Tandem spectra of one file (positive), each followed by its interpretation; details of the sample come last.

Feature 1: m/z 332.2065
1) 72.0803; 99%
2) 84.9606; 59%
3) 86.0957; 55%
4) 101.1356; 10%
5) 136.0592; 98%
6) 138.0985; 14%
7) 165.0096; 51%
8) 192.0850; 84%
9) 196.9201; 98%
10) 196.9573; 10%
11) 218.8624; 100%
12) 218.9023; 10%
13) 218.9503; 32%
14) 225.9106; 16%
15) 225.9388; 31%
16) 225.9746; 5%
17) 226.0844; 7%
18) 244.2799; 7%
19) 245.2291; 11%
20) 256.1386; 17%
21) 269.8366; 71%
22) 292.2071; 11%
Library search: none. No confident formula. Small ions: 86.0957 C5H12N+, 72.0803 C4H10N+. RT 8.8 min.

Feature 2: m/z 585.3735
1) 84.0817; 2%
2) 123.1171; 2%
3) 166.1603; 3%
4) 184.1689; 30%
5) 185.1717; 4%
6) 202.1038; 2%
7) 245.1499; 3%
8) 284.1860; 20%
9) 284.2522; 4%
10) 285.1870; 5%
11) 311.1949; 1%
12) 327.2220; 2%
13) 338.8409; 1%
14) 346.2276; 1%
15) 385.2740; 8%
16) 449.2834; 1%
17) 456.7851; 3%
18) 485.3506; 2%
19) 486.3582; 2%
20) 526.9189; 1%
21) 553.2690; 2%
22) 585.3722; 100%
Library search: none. No confident formula. Small ions: 123.1171 C9H15+, 84.0817 C5H10N+. RT 8.9 min.

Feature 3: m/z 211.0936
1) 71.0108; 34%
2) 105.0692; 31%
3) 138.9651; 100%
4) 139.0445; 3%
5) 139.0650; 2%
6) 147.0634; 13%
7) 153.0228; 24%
Best ion formula, uncertain: C9H16NaO4+. Much of the strong signal is not assigned to this ion. RT 8.9 min.

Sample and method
Organism: Homo sapiens
MS platform: 6540 Q-TOF LC/MS
Preparation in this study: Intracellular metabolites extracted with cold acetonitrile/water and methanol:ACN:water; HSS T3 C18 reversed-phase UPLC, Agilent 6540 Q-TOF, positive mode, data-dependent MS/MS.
Time: 16 h
Material: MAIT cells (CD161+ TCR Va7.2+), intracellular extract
Treatment: anti-CD3/CD28 antibodies
Project: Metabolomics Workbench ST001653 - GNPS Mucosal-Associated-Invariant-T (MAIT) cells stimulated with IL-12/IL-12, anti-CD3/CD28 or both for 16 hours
